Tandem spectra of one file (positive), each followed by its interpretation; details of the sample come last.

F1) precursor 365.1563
70.065	121	C4H8N+
116.071	67	C5H10NO2+
203.053	194
203.103	135	C8H15N2O4+
214.108	110	C10H16NO4+
281.114	259	C13H17N2O5+ loss of CH8O4
305.086	66
311.125	78	C14H19N2O6+ loss of 3 H2O
329.135	999	C14H21N2O7+ loss of 2 H2O
347.145	277	C14H23N2O8+ loss of H2O
Which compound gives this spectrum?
Ion formula probably C14H25N2O9+. Confidence 0.74. The spectrum may be mixed. Retention 552 s. Collision energy 30.

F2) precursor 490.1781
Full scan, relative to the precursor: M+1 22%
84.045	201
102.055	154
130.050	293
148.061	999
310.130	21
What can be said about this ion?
Probably not a sample metabolite as such: magnesium adduct ion, MgC17H30N4O11+. Confidence 0.56. Retention 533 s. Collision energy 30.

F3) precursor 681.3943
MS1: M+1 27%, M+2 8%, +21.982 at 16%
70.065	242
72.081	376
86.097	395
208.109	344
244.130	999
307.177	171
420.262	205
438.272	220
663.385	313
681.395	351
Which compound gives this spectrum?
Losses from the precursor: H2O to 663.385. Fragments with one fitting formula: 86.097 C5H12N+, 72.081 C4H10N+, 70.065 C4H8N+. Possible markers: 86.097 (leucine or isoleucine immonium), 70.065 (proline immonium). No confident formula. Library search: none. Retention 499 s. Collision energy 30.

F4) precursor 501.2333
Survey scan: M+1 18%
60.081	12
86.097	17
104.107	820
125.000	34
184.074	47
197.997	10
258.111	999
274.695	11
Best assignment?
Fragments with one fitting formula: 104.107 C5H14NO+. Possible markers: 104.107 (choline). Ranked ion formulas (unconfirmed): C23H34N4NaO7+, score 0.33. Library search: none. Retention 522 s. Collision energy 30.

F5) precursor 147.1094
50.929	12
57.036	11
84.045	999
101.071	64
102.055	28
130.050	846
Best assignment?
No confident formula. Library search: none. The spectrum may be mixed. Retention 523 s. Collision energy 30.

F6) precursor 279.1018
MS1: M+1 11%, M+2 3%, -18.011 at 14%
56.050	185	C3H6N+
84.045	470	C4H6NO+
102.055	208	C4H8NO2+
104.053	632	C4H10NS+
133.032	160	C5H9O2S+
150.059	999	C5H12NO2S+
167.082	928	C8H11N2O2+
213.088	683	C9H13N2O4+ loss of CH6OS
215.085	179	C9H15N2O2S+ loss of CH2O2 + H2O
261.091	825	C10H17N2O4S+ loss of H2O
What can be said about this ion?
Tentatively Glu-Met, CSCCC(NC(=O)C(N)CCC(=O)O)C(=O)O or a related isomer (C10H18N2O5S, [M+H]+). Confidence 0.54. Retention 500 s. Collision energy 30.
Structure candidates for C10H18N2O5S [M+H]+, most likely first: Glu-Met, CSCCC(NC(=O)C(N)CCC(=O)O)C(=O)O 54%; gamma-Glutamylmethionine, CSCCC(NC(=O)CCC(N)C(=O)O)C(=O)O 5%; not listed 41%

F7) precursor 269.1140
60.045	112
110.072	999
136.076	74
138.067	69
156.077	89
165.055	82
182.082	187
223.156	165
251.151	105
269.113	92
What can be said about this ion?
Composition C12H17N2O5+; not identified further. Another ion of the same compound would help confirm this. The spectrum may be mixed. Retention 505 s. Collision energy 30.

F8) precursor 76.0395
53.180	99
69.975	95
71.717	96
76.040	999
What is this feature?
Composition C2H6NO2+; not identified further. May be an in-source fragment. Retention 514 s. Collision energy 30.

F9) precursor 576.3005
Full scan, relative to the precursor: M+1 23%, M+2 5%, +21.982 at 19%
72.081	999	C4H10N+
129.103	368	C6H13N2O+
157.098	352	C7H13N2O2+
287.172	304
297.157	335
315.167	513
386.241	402
396.225	300	C20H32N2O6+•
414.236	465
576.301	860	precursor
What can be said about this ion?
Ion formula probably C22H46N3O14+. Another ion of the same compound would help confirm this. Confidence 0.71. Retention 506 s. Collision energy 30.

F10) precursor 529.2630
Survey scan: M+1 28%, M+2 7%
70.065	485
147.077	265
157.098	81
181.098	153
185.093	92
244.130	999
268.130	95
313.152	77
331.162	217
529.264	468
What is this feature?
Fragments with one fitting formula: 157.098 C7H13N2O2+, 147.077 C5H11N2O3+, 70.065 C4H8N+. Possible markers: 70.065 (proline immonium). Ranked ion formulas (unconfirmed): C22H37N6O9+, score 0.18. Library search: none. Retention 551 s. Collision energy 30.

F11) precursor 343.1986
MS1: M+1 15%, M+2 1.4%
70.065	208	C4H8N+
72.081	999	C4H10N+
116.071	120	C5H10NO2+
117.103	360	C5H13N2O+
147.077	148	C5H11N2O3+
211.108	212	C10H15N2O3+
227.103	84	C10H15N2O4+
228.135	694	C10H18N3O3+
244.130	456	C10H18N3O4+ loss of C5H9NO
343.200	214	precursor
Identity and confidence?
Tentatively Val-Gln-Pro, CC(C)C(N)C(=O)NC(CCC(N)=O)C(=O)N1CCCC1C(=O)O or a related isomer (C15H26N4O5, [M+H]+). Confidence 0.54. Retention 507 s. Collision energy 30.
Structure candidates for C15H26N4O5 [M+H]+, most likely first: Val-Gln-Pro, CC(C)C(N)C(=O)NC(CCC(N)=O)C(=O)N1CCCC1C(=O)O 54%; not listed 46%

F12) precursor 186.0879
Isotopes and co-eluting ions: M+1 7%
83.061	999	C4H7N2+
129.066	15
140.082	39
186.088	919	precursor
Annotation?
C7H12N3O3+; most likely C7H11N3O3 as [M+H]+. No structure assigned. Confidence 0.85. Retention 554 s. Collision energy 30.

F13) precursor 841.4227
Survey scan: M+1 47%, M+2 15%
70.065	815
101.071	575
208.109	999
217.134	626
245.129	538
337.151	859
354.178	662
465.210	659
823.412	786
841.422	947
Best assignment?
Losses from the precursor: H2O to 823.412. Fragments with one fitting formula: 101.071 C4H9N2O+, 70.065 C4H8N+. Possible markers: 70.065 (proline immonium). No confident formula. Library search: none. Retention 516 s. Collision energy 30.

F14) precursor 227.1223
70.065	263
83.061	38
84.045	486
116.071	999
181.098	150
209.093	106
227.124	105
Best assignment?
C10H16N3O3+; most likely C10H15N3O3 as [M+H]+. No structure assigned. Likely class: Carboxylic acids and derivatives. The selected precursor is its M+1 isotope peak. Confidence 0.89. The spectrum may be mixed. Retention 521 s. Collision energy 30.

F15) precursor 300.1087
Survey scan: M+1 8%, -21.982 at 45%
60.081	130	C3H10N+
70.065	432	C4H8N+
85.029	999	C4H5O2+
98.061	25
126.055	47	C6H8NO2+
144.102	55	C7H14NO2+
195.113	32
203.103	446
241.035	91	C10H9O7+ loss of C3H9N
300.109	778	precursor
What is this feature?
C13H18NO7+; most likely C13H17NO7 as [M+H]+. No structure assigned. Confidence 0.83. Retention 510 s. Collision energy 30.
Structure candidates for C13H17NO7 [M+H]+, most likely first: C[N+](C)(C)CC(CC(=O)[O-])OC(=O)c1ccc(C(=O)O)o1 (in silico) 12%; C[N+](C)(C)CC(CC(=O)[O-])OC(=O)c1cocc1C(=O)O (in silico) 6%; not listed 82%

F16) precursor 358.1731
70.065	530	C4H8N+
101.071	142	C4H9N2O+
110.084	157
123.092	501	C7H11N2+
184.109	293	C8H14N3O2+
186.088	231	C7H12N3O3+
236.140	290	C12H18N3O2+
296.162	167
314.172	999
322.140	217
Identity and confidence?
C14H24N5O6+; most likely C14H23N5O6 as [M+H]+. No structure assigned. Confidence 0.85. The spectrum may be mixed. Retention 550 s. Collision energy 30.
Structure candidates for C14H23N5O6 [M+H]+, most likely first: NC(=O)CCC(NC(=O)CNC(=O)C1CCCN1)C(=O)NCC(=O)O (in silico) 13%; not listed 87%

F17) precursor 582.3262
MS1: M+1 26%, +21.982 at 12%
70.065	999	C4H8N+
101.071	418	C4H9N2O+
116.071	401	C5H10NO2+
183.150	741	C10H19N2O+
208.109	351	C10H14N3O2+
211.145	648	C11H19N2O2+
239.115	387	C10H15N4O3+
326.208	511	C16H28N3O4+
337.151	979	C15H21N4O5+
564.315	473	C26H42N7O7+ loss of H2O
Best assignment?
Ion formula probably C26H44N7O8+. Confidence 0.55. Retention 499 s. Collision energy 30.

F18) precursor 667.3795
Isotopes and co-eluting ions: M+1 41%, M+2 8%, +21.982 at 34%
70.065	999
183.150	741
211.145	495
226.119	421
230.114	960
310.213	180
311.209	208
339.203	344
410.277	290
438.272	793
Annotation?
Fragments with one fitting formula: 70.065 C4H8N+. Possible markers: 70.065 (proline immonium). No confident formula. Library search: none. Retention 501 s. Collision energy 30.

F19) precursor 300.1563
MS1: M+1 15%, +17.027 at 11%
70.065	939	C4H8N+
85.029	131	C4H5O2+
93.055	110	C3H9O3+
98.060	56	C5H8NO+
103.039	117	C4H7O3+
126.055	90	C6H8NO2+
195.114	68	C10H15N2O2+
203.103	999	C8H15N2O4+ loss of C5H7NO
219.087	67
300.156	851	precursor
What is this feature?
Likely Pro-Pro-Ser, O=C(O)C(CO)NC(=O)C1CCCN1C(=O)C1CCCN1 or a close isomer (C13H21N3O5, [M+H]+). Likely class: Polypeptides. Confidence 0.70. Retention 512 s. Collision energy 30.
Structure candidates for C13H21N3O5 [M+H]+, most likely first: Pro-Pro-Ser, O=C(O)C(CO)NC(=O)C1CCCN1C(=O)C1CCCN1 70%; not listed 30%

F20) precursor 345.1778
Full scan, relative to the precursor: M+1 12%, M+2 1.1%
70.065	738	C4H8N+
120.066	237	C4H10NO3+
130.050	171	C5H8NO3+
147.077	550	C5H11N2O3+
171.113	290	C8H15N2O2+
181.098	159	C9H13N2O2+
199.108	242	C9H15N2O3+
244.130	999	C10H18N3O4+
327.167	287	C14H23N4O5+ loss of H2O
345.178	630	precursor
What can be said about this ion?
Tentatively Thr-Pro-Gln, CC(O)C(N)C(=O)N1CCCC1C(=O)NC(CCC(N)=O)C(=O)O or a related isomer (C14H24N4O6, [M+H]+). Confidence 0.50. Retention 538 s. Collision energy 30.
Structure candidates for C14H24N4O6 [M+H]+, most likely first: Thr-Pro-Gln, CC(O)C(N)C(=O)N1CCCC1C(=O)NC(CCC(N)=O)C(=O)O 25%; not listed 75%

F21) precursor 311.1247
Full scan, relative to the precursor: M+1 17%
84.045	32
84.081	19
102.055	17
119.049	33
130.050	22
136.076	999	C8H10NO+
147.044	22
148.061	98	C5H10NO4+
276.087	20
311.124	127	precursor
Identity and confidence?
Tentatively tyrosylglutamic acid, NC(Cc1ccc(O)cc1)C(=O)NC(CCC(=O)O)C(=O)O or a related isomer (C14H18N2O6, [M+H]+). Likely class: Carboxylic acids and derivatives. Confidence 0.69. Retention 508 s. Collision energy 30.
Structure candidates for C14H18N2O6 [M+H]+, most likely first: tyrosylglutamic acid, NC(Cc1ccc(O)cc1)C(=O)NC(CCC(=O)O)C(=O)O 69%; not listed 31%

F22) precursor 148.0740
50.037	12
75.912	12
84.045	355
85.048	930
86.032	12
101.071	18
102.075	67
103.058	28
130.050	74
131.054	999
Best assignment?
Fragments with one fitting formula: 84.045 C4H6NO+. Possible markers: 84.045 (glutamate or glutamine fragment). No confident formula. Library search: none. The spectrum may be mixed. Retention 523 s. Collision energy 30.

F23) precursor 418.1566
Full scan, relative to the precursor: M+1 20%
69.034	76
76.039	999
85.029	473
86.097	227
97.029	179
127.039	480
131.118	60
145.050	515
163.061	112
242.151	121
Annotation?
Fragments with one fitting formula: 163.061 C6H11O5+, 145.050 C6H9O4+, 131.118 C6H15N2O+, 127.039 C6H7O3+, 97.029 C5H5O2+, 86.097 C5H12N+, 85.029 C4H5O2+, 76.039 C2H6NO2+, 69.034 C4H5O+. Possible markers: 86.097 (leucine or isoleucine immonium). No confident formula. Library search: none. Retention 514 s. Collision energy 30.

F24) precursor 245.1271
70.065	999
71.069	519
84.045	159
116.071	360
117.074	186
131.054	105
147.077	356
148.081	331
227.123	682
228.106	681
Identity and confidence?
Fragments with one fitting formula: 116.071 C5H10NO2+, 84.045 C4H6NO+, 70.065 C4H8N+. Possible markers: 84.045 (glutamate or glutamine fragment), 70.065 (proline immonium). No confident formula. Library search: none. The spectrum may be mixed. Retention 528 s. Collision energy 30.

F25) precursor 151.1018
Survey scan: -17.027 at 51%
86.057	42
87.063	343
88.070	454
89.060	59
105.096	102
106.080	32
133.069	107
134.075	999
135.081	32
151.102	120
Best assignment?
Losses from the precursor: NH3 to 134.075, CH2O2 to 105.096. No confident formula. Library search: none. Retention 524 s. Collision energy 30.

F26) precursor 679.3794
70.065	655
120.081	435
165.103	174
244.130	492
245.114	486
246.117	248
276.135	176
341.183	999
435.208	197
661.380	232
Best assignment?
Fragments with one fitting formula: 165.103 C9H13N2O+, 120.081 C8H10N+, 70.065 C4H8N+. Possible markers: 120.081 (phenylalanine immonium), 70.065 (proline immonium). Ranked ion formulas (unconfirmed): C31H51N8O9+, score 0.22. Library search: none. The spectrum may be mixed. Retention 521 s. Collision energy 30.

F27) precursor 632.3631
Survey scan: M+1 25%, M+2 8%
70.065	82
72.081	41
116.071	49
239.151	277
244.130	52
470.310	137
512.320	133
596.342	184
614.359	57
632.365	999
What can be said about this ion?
Losses from the precursor: 2 H2O to 596.342, C6H10O5 to 470.310. Fragments with one fitting formula: 116.071 C5H10NO2+, 72.081 C4H10N+, 70.065 C4H8N+. Possible markers: 70.065 (proline immonium). No confident formula. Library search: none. Retention 521 s. Collision energy 30.

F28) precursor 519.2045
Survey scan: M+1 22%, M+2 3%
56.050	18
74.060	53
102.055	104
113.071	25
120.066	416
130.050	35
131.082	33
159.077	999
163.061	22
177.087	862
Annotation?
Ranked ion formulas (unconfirmed): C18H35N2O15+, score 0.63. If C18H35N2O15+: peaks explained: 177.087 C6H13N2O4+, 159.077 C6H11N2O3+, 120.066 C4H10NO3+, 102.055 C4H8NO2+, 74.060 C3H8NO+. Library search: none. Retention 546 s. Collision energy 30.

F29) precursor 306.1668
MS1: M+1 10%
60.045	80	C2H6NO+
72.081	999	C4H10N+
120.066	244	C4H10NO3+
143.082	85	C6H11N2O2+
159.113	350	C7H15N2O2+
171.077	295	C7H11N2O3+
187.108	432	C8H15N2O3+
189.088	244	C7H13N2O4+
207.098	428	C7H15N2O5+ loss of C5H9NO
270.146	207	C12H20N3O4+ loss of 2 H2O
Annotation?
Tentatively Val-Ser-Thr, CC(C)C(N)C(=O)NC(CO)C(=O)NC(C(=O)O)C(C)O or a related isomer (C12H23N3O6, [M+H]+). Confidence 0.52. Retention 528 s. Collision energy 30.
Structure candidates for C12H23N3O6 [M+H]+, most likely first: Val-Ser-Thr, CC(C)C(N)C(=O)NC(CO)C(=O)NC(C(=O)O)C(C)O 39%; not listed 61%

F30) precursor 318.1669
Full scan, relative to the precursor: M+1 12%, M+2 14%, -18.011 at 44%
72.081	999	C4H10N+
86.097	259	C5H12N+
130.050	82	C5H8NO3+
143.118	564	C7H15N2O+
148.061	723	C5H10NO4+
171.113	622	C8H15N2O2+
187.072	77	C7H11N2O4+
215.139	76	C10H19N2O3+
219.098	590	C8H15N2O5+ loss of C5H9NO
318.168	117	precursor
Identity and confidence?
Tentatively Ala-Val-Glu, CC(N)C(=O)NC(C(=O)NC(CCC(=O)O)C(=O)O)C(C)C or a related isomer (C13H23N3O6, [M+H]+). Confidence 0.51. Retention 510 s. Collision energy 30.
Structure candidates for C13H23N3O6 [M+H]+, most likely first: Ala-Val-Glu, CC(N)C(=O)NC(C(=O)NC(CCC(=O)O)C(=O)O)C(C)C 28%; not listed 72%

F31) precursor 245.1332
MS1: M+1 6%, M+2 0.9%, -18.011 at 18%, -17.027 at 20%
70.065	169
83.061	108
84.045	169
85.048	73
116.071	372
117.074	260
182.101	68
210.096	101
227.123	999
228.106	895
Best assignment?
Composition C10H18N3O4+; not identified further. The selected precursor is its M+1 isotope peak. Retention 525 s. Collision energy 30.

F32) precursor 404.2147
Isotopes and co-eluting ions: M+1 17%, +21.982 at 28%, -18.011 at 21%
72.081	999	C4H10N+
131.083	53	C5H11N2O2+
147.077	103	C5H11N2O3+
157.098	94	C7H13N2O2+
159.077	270	C6H11N2O3+
213.124	81	C10H17N2O3+
246.145	97	C10H20N3O4+
258.146	244	C11H20N3O4+
315.167	55	C13H23N4O5+ loss of C3H7NO2
404.218	113	precursor
Identity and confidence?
Ion formula probably C16H30N5O7+. Confidence 0.74. Retention 499 s. Collision energy 30.

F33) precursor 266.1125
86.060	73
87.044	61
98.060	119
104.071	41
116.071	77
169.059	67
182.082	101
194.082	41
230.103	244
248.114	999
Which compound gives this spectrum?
Ion formula probably C10H17N3NaO4+. Some main peaks are unassigned, so the spectrum may be mixed. The spectrum may be mixed. Retention 521 s. Collision energy 30.

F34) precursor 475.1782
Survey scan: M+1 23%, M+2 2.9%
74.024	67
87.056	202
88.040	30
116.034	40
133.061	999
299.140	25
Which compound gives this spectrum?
Ranked ion formulas (unconfirmed): C16H31N2O14+, score 0.56. If C16H31N2O14+: main product ions: 133.061 C4H9N2O3+, 87.056 C3H7N2O+, 74.024 C2H4NO2+. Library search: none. Retention 531 s. Collision energy 30.

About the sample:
Species: Homo sapiens
MS platform: Thermo Q Exactive Plus Orbitrap
Study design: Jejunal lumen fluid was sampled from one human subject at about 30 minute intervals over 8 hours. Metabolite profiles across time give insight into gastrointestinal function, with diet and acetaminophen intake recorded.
Sample: time: time point 11; material: jejunum lumen supernatant; method: HILIC, positive mode; factor: Time point 11
Dataset: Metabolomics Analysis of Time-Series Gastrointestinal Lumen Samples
